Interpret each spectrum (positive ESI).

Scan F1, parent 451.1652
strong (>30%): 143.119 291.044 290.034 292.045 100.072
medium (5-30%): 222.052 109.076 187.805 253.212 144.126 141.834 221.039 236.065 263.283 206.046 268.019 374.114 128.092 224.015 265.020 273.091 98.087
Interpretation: Ion formula probably C23H26F3N2O2S+. tR 271 s.
Assigned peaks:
- m/z 143.119 C7H15N2O+
- m/z 265.020 C12H4F3N2O2+
- m/z 291.044 C16H10F3S+

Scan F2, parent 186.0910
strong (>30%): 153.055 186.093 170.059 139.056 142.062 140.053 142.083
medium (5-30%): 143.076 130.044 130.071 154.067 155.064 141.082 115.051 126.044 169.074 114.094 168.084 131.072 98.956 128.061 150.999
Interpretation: Ion formula probably C12H12NO+. Some main peaks are unassigned, so the spectrum may be mixed. tR 278 s.

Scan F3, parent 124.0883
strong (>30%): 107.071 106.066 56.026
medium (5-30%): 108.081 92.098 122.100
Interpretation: Ion formula probably C6H10N3+. This scan alone may not settle the call. Some main peaks are unassigned, so the spectrum may be mixed. tR 493 s.

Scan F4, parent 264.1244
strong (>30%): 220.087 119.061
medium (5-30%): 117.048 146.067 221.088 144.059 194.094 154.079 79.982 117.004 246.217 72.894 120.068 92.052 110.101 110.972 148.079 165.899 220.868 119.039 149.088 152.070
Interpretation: Ion formula probably C15H14N5+. tR 285 s.
Assigned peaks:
- m/z 119.061 C7H7N2+
- m/z 220.087 C14H10N3+

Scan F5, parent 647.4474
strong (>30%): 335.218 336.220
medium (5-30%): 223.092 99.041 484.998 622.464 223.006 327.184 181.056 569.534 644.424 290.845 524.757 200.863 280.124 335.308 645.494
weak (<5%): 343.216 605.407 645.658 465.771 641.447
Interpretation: Ion formula probably C36H64NaO8+. The call may need more than this one scan. tR 427 s.
Assigned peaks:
- m/z 99.041 C3H8NaO2+
- m/z 223.092 C10H16NaO4+
- m/z 605.407 C33H58NaO8+

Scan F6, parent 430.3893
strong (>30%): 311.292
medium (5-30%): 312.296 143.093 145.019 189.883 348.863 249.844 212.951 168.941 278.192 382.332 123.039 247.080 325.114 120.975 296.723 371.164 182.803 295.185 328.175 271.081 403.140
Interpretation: Ion formula probably C25H52NO4+. Some main peaks are unassigned, so the spectrum may be mixed. tR 368 s.

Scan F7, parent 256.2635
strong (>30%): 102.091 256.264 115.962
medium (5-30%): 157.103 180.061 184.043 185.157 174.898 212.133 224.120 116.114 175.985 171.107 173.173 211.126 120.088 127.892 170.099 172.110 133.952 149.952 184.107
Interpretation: Ion formula probably C16H34NO+. Some main peaks are unassigned, so the spectrum may be mixed. tR 413 s.

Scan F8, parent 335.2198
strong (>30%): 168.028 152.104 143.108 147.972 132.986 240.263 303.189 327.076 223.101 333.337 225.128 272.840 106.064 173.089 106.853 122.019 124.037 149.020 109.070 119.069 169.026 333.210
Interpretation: Composition C18H32NaO4+; not identified further. Another ion of the same compound would help confirm this. Some main peaks are unassigned, so the spectrum may be mixed. tR 427 s.

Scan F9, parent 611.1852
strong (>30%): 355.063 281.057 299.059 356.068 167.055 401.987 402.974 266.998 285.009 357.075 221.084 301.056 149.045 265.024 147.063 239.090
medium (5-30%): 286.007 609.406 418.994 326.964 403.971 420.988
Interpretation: Ion formula probably C27H32NO15+. What was isolated is the M+1 isotope of that ion. tR 508 s.

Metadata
MS platform: maXis
Extract: methanol
Dose: 10 µM
Run type: standard
Title: NIH Pharmacologically Active Library
